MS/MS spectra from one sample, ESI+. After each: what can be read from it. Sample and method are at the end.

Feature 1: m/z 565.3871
95.0850 15 C7H11+
109.1008 14 C8H13+
123.1167 14 C9H15+
135.1167 14 C10H15+
203.1793 13 C15H23+
235.0963 17 C13H15O4+
289.1429 34 C17H21O4+
291.1586 100 C17H23O4+
307.1533 25 C17H23O5+
328.2836 35
339.1945 14 C22H27O3+
345.2058 27 C21H29O4+
355.1902 19 C22H27O4+
357.2062 22 C22H29O4+
373.1997 34 C22H29O5+
411.2522 15 C26H35O4+
423.2532 34 C27H35O4+
425.2668 14 C27H37O4+
441.2629 34 C27H37O5+
481.3303 29 C31H45O4+ (C5H8O lost)
497.3264 36 C31H45O5+ (C5H8 lost)
509.3258 17 C32H45O5+ (C4H8 lost)
Likely formula C36H52O5 ([M+H]+, ion C36H53O5+). It comes off at 853 s.
Candidates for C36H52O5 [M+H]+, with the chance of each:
CCC(C)C(=O)C12C(=O)C3=C(OC(C)(C)C4OC34)C(CC=C(C)C)(CC(CC=C(C)C)C1(C)CCC=C(C)C)C2=O (in silico) (11%)
C=C(C)C=CCC1(C)C(CC=C(C)C)CC2(CC=C(C)C)C(=O)C3=C(OC(C(C)(C)O)C3)C1(C(=O)C(C)CC)C2=O (in silico) (3%)
other (86%)

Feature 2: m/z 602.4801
124.0061 12 C2H6NO3S+
334.2408 89 C17H36NO3S+
352.2512 100 C17H38NO4S+
584.4702 29 C34H66NO4S+ (H2O lost)
602.4808 26 C34H68NO5S+ precursor
Ion formula probably C34H68NO5S+. This scan alone may not settle the call. It comes off at 877 s.

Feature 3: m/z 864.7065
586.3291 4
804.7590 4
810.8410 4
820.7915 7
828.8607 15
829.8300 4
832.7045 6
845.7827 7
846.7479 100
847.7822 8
Ion formula probably C55H94NO6+. This scan alone may not settle the call. Some main peaks are unassigned, so the spectrum may be mixed. It comes off at 884 s.

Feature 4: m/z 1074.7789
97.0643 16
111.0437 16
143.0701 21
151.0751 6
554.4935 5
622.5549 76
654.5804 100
Small ions: 143.0701 C7H11O3+, 111.0437 C6H7O2+, 97.0643 C6H9O+. No confident formula. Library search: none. It comes off at 870 s.

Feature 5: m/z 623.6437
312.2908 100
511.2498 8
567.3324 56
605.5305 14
Ion formula probably C40H83N2O2+. This scan alone may not settle the call. It comes off at 880 s.

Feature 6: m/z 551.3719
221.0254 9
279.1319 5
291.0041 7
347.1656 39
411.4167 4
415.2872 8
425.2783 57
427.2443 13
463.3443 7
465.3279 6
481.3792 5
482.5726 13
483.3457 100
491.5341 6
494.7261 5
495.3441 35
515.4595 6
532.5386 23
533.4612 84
Ion formula probably C35H51O5+. This scan alone may not settle the call. Some main peaks are unassigned, so the spectrum may be mixed. It comes off at 860 s.

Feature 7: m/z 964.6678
173.0918 12 C7H13N2O3+
183.1488 100 C10H19N2O+
191.1023 16 C7H15N2O4+
211.1438 56 C11H19N2O2+
268.1650 11 C13H22N3O3+
282.1805 63 C14H24N3O3+
353.2205 21 C22H29N2O2+
376.3205 16 C24H42NO2+
381.2492 16 C19H33N4O4+
383.2282 19
394.3308 28 C24H44NO3+
401.2388 88
447.3935 17 C28H51N2O2+
452.2863 11
472.2752 10
475.3885 15 C29H51N2O3+
493.3990 23
495.3787 12
564.4362 24
665.4838 14
736.5192 12
946.6569 18 C50H88N7O10+ (H2O lost)
[M+H]+ of C50H89N7O11; probably Peptidolipin NA, CCCCCCCCCCCCCCCCCC1CC(=O)NC(C(C)O)C(=O)NC(C(C)C)C(=O)NC(C)C(=O)N2CCCC2C(=O)NC(C(C)CC)C(=O)NC(C)C(=O)NC(C(C)O)C(=O)O1 or a near isomer. It comes off at 846 s.
Candidates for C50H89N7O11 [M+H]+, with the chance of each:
Peptidolipin NA, CCCCCCCCCCCCCCCCCC1CC(=O)NC(C(C)O)C(=O)NC(C(C)C)C(=O)NC(C)C(=O)N2CCCC2C(=O)NC(C(C)CC)C(=O)NC(C)C(=O)NC(C(C)O)C(=O)O1 (75%)
other (25%)

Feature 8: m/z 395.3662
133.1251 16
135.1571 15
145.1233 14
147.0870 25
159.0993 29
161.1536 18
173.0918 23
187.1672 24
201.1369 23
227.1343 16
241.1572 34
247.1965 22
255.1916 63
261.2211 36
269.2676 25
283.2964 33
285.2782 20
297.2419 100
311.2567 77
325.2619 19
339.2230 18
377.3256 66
Ion formula probably C29H47+. This scan alone may not settle the call. Some main peaks are unassigned, so the spectrum may be mixed. It comes off at 910 s.

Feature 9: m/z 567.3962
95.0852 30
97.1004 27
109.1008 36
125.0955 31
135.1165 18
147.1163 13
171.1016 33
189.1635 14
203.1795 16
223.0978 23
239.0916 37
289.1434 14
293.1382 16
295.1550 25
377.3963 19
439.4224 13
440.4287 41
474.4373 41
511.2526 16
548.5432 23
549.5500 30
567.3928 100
Small ions: 171.1016 C9H15O3+, 147.1163 C11H15+, 135.1165 C10H15+, 125.0955 C8H13O+, 109.1008 C8H13+, 97.1004 C7H13+, 95.0852 C7H11+. No confident formula. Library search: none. It comes off at 894 s.

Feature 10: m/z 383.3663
95.0850 5 C7H11+
109.1008 6 C8H13+
121.1009 3 C9H13+
123.1166 4 C9H15+
135.1165 10 C10H15+
147.1166 13 C11H15+
149.1322 6 C11H17+
161.1322 12 C12H17+
163.1479 3 C12H19+
175.1478 7 C13H19+
189.1634 5 C14H21+
203.1791 5 C15H23+
215.1792 5 C16H23+
217.1943 3 C16H25+
229.1945 3 C17H25+
243.2104 6 C18H27+
247.2416 4 C18H31+
257.2260 5 C19H29+
273.2571 5 C20H33+
287.2731 3 C21H35+ (C7H12 lost)
301.2880 3 C22H37+ (C6H10 lost)
383.3660 100 C28H47+ precursor
Ion formula C28H47+; adduct and structure open. It comes off at 904 s.
Candidates, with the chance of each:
Campesterol, CC(C)C(C)CCC(C)C1CCC2C3CC=C4CC(O)CCC4(C)C3CCC12C as [M+H-H2O]+ (30%)
6alpha-hydroxycampestanol, CC(C)C(C)CCC(C)C1CCC2C3CC(O)C4CC(O)CCC4(C)C3CCC12C as [M+H-2H2O]+ (4%)
other (66%)

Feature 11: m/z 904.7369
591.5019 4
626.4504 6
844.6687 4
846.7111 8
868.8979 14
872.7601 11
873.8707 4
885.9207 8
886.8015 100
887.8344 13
Ion formula probably C58H98NO6+. Some main peaks are unassigned, so the spectrum may be mixed. It comes off at 906 s.

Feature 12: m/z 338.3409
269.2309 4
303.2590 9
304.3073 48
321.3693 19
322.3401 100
Ion formula probably C22H44NO+. This scan alone may not settle the call. Some main peaks are unassigned, so the spectrum may be mixed. It comes off at 868 s.

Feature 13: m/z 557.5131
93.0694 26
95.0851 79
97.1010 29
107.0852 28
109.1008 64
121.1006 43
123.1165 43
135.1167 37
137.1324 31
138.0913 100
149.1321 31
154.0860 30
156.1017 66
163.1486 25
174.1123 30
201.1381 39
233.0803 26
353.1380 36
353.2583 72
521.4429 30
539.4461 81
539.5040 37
Ion formula probably C34H69O5+. This scan alone may not settle the call. It comes off at 916 s.

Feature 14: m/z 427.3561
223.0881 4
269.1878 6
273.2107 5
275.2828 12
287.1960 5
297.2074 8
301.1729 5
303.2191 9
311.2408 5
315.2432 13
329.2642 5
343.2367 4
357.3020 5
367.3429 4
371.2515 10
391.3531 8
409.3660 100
Ion formula C29H47O2+; adduct and structure open. This scan alone may not settle the call. Some main peaks are unassigned, so the spectrum may be mixed. It comes off at 891 s.

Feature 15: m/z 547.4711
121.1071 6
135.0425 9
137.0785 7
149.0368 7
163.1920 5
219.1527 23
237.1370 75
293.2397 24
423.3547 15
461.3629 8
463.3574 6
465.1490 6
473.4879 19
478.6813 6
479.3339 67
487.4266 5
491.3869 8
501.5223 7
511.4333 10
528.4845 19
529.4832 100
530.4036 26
Ion formula C35H63O4+; adduct and structure open. This scan alone may not settle the call. Some main peaks are unassigned, so the spectrum may be mixed. It comes off at 854 s.

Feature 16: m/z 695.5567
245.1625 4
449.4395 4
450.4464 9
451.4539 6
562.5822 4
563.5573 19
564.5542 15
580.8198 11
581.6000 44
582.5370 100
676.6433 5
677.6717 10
Likely inorganic or metal-containing ion. It comes off at 849 s.

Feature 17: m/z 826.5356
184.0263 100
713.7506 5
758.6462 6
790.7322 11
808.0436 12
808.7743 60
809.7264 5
Ion formula probably C48H77NO8P+. This scan alone may not settle the call. Some main peaks are unassigned, so the spectrum may be mixed. It comes off at 865 s.

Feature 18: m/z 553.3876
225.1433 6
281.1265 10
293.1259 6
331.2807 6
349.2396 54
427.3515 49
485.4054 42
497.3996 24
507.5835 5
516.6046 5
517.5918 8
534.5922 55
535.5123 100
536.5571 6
Ion formula probably C35H53O5+. This scan alone may not settle the call. Some main peaks are unassigned, so the spectrum may be mixed. It comes off at 868 s.

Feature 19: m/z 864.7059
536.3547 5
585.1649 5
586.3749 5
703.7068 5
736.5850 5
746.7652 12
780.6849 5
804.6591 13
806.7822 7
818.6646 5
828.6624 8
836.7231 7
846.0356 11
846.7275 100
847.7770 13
Ion formula probably C55H94NO6+. Some main peaks are unassigned, so the spectrum may be mixed. It comes off at 914 s.

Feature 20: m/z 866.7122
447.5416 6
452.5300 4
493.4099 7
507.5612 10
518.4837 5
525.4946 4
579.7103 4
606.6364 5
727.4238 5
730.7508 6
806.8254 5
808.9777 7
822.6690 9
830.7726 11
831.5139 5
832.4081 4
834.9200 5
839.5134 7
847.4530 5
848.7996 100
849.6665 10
Ion formula probably C55H94NO6+. What was isolated is the M+2 isotope of that ion. It comes off at 907 s.

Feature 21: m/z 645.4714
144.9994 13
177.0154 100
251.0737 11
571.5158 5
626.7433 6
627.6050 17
Ion formula probably C39H65O7+. This scan alone may not settle the call. Some main peaks are unassigned, so the spectrum may be mixed. It comes off at 890 s.

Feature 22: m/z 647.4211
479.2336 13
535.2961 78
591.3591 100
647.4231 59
Neutral losses: C4H8 to 591.3591. Tentative formulas, best first: C30H63O14+ (score 0.43, explains 100%). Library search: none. It comes off at 908 s.

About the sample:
Source given for the study: soil microbial community
Mass spectrometer: LTQ Orbitrap Velos Pro
Sample: treatment: rewetting with water to 19% gravimetric water; time: 10 min after wet-up; material: arid grassland soil; method: LC-MS/MS positive mode, reversed-phase lipidomics
Title: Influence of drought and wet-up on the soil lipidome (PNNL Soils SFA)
